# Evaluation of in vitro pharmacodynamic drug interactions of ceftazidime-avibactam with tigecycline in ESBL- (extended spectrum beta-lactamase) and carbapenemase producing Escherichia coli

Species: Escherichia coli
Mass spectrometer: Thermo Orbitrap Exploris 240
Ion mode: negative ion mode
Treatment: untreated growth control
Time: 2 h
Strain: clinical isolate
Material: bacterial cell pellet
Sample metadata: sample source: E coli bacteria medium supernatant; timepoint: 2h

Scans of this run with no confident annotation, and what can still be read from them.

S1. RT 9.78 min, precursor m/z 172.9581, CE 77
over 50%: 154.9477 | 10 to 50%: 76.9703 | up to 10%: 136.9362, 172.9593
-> The ion is C2H5O5S2-. A better scan would help confirm this. (p = 0.93).
Fragment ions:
- 76.9703 CHO2S- loss of CH4O3S
- 154.9477 C2H3O4S2- loss of H2O
- 172.9593 C2H5O5S2- (precursor)

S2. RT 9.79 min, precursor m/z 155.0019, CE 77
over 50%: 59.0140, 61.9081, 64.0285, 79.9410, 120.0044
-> Best ion formula, uncertain: C3H7O5S-. A better scan would help confirm this.

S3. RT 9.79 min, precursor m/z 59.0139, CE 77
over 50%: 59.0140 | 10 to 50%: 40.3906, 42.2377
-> The ion is C2H3O2-. A better scan would help confirm this.

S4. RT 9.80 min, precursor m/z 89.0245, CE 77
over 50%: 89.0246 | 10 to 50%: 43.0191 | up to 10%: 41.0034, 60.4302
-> The ion is C3H5O3-. (p = 1.00).
Fragment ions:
- 41.0034 C2HO- loss of CH4O2
- 43.0191 C2H3O- loss of CH2O2
- 89.0246 C3H5O3- (precursor)

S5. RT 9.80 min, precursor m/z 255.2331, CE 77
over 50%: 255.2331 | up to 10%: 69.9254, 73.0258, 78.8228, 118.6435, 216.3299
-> Best ion formula, uncertain: C16H31O2-. A better scan would help confirm this.

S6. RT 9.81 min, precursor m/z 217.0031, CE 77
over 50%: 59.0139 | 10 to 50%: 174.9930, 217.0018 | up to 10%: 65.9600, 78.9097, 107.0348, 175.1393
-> Ranked ion formulas (unconfirmed): C4H11O6P2- (77% of fragment height). Top candidate: [M-H]- of C4H12O6P2. If C4H11O6P2-: assigned ions: 174.9930 C2H9O5P2-, 59.0139 C2H3O2-. Neutral losses: C2H2O to 174.9930.

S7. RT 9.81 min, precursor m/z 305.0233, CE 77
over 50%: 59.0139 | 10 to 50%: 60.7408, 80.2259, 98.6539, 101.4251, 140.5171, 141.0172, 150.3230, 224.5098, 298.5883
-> Probably not a sample metabolite as such: salt cluster ion, C8H12O8Na3-. (p = 0.97)

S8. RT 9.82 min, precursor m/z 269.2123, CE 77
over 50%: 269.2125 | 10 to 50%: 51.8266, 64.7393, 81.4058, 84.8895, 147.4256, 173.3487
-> Best ion formula, uncertain: C16H29O3-. A better scan would help confirm this. Much of the strong signal is not assigned to this ion.
